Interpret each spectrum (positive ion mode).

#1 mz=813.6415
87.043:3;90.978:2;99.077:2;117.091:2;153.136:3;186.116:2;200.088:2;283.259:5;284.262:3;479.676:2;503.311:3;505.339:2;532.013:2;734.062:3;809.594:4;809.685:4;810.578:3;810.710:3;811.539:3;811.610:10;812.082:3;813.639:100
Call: By mass alone: 87.043 C4H7O2+. No formula scored well. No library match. Retention time: 628 s.

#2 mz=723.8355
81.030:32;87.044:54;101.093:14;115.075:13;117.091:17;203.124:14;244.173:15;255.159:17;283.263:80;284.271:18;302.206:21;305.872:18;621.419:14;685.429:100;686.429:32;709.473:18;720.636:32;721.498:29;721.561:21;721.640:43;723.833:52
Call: By mass alone: 117.091 C6H13O2+, 87.044 C4H7O2+. No formula scored well. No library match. Retention time: 646 s.

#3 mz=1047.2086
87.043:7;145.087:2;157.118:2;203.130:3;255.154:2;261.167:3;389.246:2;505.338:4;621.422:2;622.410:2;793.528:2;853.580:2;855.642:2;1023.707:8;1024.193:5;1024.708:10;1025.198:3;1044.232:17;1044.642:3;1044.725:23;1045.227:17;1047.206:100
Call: By mass alone: 87.043 C4H7O2+. No formula scored well. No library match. Retention time: 628 s.

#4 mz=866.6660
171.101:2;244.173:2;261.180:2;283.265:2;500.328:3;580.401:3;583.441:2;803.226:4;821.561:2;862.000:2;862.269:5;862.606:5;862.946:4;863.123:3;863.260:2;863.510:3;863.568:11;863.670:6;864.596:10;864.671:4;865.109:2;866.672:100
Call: Best ion formula, uncertain: C48H93NNaO10+. Another ion of the same compound would help confirm this. Retention time: 639 s.

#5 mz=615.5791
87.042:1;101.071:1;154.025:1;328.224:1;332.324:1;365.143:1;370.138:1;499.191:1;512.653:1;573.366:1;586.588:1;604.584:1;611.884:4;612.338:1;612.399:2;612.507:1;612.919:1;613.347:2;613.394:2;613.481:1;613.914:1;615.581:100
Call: Best ion formula, uncertain: C38H76N2NaO2+. Another ion of the same compound would help confirm this. Retention time: 651 s.

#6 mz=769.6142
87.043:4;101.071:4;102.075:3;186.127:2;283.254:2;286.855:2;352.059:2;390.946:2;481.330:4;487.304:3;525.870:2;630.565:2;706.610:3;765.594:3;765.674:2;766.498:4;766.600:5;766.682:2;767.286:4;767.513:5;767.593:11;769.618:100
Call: By mass alone: 101.071 C4H9N2O+, 87.043 C4H7O2+. No formula scored well. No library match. Retention time: 629 s.

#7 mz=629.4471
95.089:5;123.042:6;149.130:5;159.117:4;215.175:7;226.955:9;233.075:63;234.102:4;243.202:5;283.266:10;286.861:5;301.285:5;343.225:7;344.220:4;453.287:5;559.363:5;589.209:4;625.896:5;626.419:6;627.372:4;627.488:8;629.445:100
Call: By mass alone: 159.117 C12H15+. No formula scored well. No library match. Retention time: 645 s.

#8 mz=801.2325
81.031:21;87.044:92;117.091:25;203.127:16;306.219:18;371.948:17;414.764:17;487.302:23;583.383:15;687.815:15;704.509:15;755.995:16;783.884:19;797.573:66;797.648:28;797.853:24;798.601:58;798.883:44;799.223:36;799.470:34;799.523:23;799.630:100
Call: By mass alone: 117.091 C6H13O2+, 87.044 C4H7O2+. No formula scored well. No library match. Retention time: 609 s.

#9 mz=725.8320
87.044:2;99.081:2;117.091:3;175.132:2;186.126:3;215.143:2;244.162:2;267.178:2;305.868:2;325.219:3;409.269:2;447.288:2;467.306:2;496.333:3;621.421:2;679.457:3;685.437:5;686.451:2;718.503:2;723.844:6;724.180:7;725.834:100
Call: By mass alone: 117.091 C6H13O2+, 99.081 C6H11O+, 87.044 C4H7O2+. No formula scored well. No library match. Retention time: 654 s.

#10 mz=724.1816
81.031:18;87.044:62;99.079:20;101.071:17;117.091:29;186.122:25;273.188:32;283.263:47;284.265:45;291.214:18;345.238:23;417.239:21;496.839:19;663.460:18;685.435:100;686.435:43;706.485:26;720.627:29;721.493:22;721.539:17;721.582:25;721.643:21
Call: By mass alone: 117.091 C6H13O2+, 101.071 C4H9N2O+, 87.044 C4H7O2+. No formula scored well. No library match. Retention time: 648 s.

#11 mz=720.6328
87.044:33 <C4H7O2+>;115.075:9 <C6H11O2+>;175.131:10;186.123:9;200.120:15 <C14H16O+•>;203.131:20 <C13H17NO+•>;229.143:14 <C12H21O4+>;283.264:100 <C18H35O2+>;284.267:20;313.205:9;315.207:18;325.215:15;331.233:8;337.098:9;438.284:12;505.354:8;685.454:10;717.495:10;718.590:23;718.820:9;718.848:12;720.637:56 <precursor>
Call: Best ion formula, uncertain: C41H86NO8+. Retention time: 644 s.

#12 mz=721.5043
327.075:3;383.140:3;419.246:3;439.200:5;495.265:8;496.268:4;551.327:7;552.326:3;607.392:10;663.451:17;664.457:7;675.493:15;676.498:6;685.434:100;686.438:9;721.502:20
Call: Best ion formula, uncertain: C44H70N2O4P+. Another ion of the same compound would help confirm this. Some main peaks are unassigned, so the spectrum may be mixed. Retention time: 616 s.

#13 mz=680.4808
87.044:13;305.871:10;327.078:26 <C18H16O4P+>;337.102:24;365.136:52;366.138:17;383.142:28 <C22H24O4P+>;389.249:9;439.202:53 <C26H32O4P+>;440.205:15;467.313:10;495.263:70 <C30H40O4P+>;496.269:28;505.336:10;551.326:55 <C34H48O4P+>;552.331:23;563.379:9;607.394:44 <C38H56O4P+>;608.394:19;663.454:100 <C42H64O4P+>;664.456:57;677.407:19
Call: Likely Tris(2,4-di-tert-butylphenyl)phosphate, CC(C)(C)c1ccc(OP(=O)(Oc2ccc(C(C)(C)C)cc2C(C)(C)C)Oc2ccc(C(C)(C)C)cc2C(C)(C)C)c(C(C)(C)C)c1 (C42H63O4P, [M+NH4]+). Class: Organic phosphoric acids and derivatives. Retention time: 616 s.
Chance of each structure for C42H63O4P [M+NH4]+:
Tris(2,4-di-tert-butylphenyl)phosphate, CC(C)(C)c1ccc(OP(=O)(Oc2ccc(C(C)(C)C)cc2C(C)(C)C)Oc2ccc(C(C)(C)C)cc2C(C)(C)C)c(C(C)(C)C)c1 0.72
not listed 0.28

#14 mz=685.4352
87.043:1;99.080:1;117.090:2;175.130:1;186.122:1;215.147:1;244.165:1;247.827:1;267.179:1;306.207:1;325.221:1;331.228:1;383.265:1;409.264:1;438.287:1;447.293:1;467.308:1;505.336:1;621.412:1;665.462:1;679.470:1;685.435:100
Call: Best ion formula, uncertain: C42H63NaO4P+. Another ion of the same compound would help confirm this. Retention time: 616 s.

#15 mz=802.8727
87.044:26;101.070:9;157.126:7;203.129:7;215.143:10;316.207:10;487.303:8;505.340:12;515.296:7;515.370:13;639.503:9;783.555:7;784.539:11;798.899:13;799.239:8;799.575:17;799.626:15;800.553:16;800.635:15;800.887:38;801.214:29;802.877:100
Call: By mass alone: 101.070 C4H9N2O+, 87.044 C4H7O2+. No formula scored well. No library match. Retention time: 607 s.

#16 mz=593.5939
233.083:3;253.872:4;299.305:5 <C18H39N2O+>;309.325:31 <C20H41N2+>;310.246:5;310.311:100 <C20H40NO+>;311.314:27;327.339:19;328.344:6;337.086:4;431.277:3;510.302:3;590.404:9;591.379:6;591.493:6;593.593:60 <precursor>
Call: Tentatively CCCCCCCCCCCCCCCCCC(=O)NCCNC(=O)CCCCCCCCCCCCCCCCC or a related isomer (C38H76N2O2, [M+H]+). A better scan would help confirm this. Retention time: 654 s.
Chance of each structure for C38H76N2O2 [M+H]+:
CCCCCCCCCCCCCCCCCC(=O)NCCNC(=O)CCCCCCCCCCCCCCCCC 0.62
CC(C)CCCCCCCCCCCCCCC(=O)NCCNC(=O)CCCCCCCCCCCCCCC(C)C 0.04
not listed 0.34

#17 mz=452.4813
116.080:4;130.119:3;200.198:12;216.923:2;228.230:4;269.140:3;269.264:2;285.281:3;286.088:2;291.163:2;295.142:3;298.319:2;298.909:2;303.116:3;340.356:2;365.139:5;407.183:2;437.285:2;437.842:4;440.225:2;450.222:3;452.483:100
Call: Best ion formula, uncertain: C30H62NO+. A better scan would help confirm this. Retention time: 640 s.

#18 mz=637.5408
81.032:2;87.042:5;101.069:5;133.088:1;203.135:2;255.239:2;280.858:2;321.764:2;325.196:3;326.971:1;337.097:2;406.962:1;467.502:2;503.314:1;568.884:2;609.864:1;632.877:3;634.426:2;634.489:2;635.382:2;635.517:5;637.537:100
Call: Reads as inorganic or metal-containing ion. A better scan would help confirm this. Retention time: 649 s.

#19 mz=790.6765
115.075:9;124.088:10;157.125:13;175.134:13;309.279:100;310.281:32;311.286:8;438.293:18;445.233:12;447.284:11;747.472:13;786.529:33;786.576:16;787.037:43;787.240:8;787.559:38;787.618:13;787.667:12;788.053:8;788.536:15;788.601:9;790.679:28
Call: By mass alone: 115.075 C6H11O2+. No formula scored well. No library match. Retention time: 643 s.

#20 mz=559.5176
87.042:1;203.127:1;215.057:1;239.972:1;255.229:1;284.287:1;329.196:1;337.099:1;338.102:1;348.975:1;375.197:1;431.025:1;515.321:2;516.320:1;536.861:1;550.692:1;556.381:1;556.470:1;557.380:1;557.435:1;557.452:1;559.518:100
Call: Best ion formula, uncertain: C34H68N2NaO2+. Another ion of the same compound would help confirm this. Retention time: 625 s.

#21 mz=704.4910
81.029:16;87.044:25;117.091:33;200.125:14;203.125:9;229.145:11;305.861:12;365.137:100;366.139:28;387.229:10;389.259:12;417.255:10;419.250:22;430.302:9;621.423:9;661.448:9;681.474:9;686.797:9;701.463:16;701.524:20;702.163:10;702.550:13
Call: By mass alone: 117.091 C6H13O2+, 87.044 C4H7O2+. No formula scored well. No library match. Retention time: 626 s.

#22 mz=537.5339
281.295:20 <C18H37N2+>;282.278:100 <C18H36NO+>;283.283:24;299.304:21 <C18H39N2O+>;300.310:7;537.534:65 <precursor>
Call: Tentatively N-[2-(hexadecanoylamino)ethyl]hexadecanamide, CCCCCCCCCCCCCCCC(=O)NCCNC(=O)CCCCCCCCCCCCCCC or a related isomer (C34H68N2O2, [M+H]+). Class: Fatty Acyls. Retention time: 628 s.
Chance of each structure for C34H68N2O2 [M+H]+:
N-[2-(hexadecanoylamino)ethyl]hexadecanamide, CCCCCCCCCCCCCCCC(=O)NCCNC(=O)CCCCCCCCCCCCCCC 0.68
not listed 0.32

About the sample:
Source: Homo sapiens
Instrument: maXis
Material: feces
Data set: Danone fermentation study
Tags: fecal, fermentation, fermented foods
Accession: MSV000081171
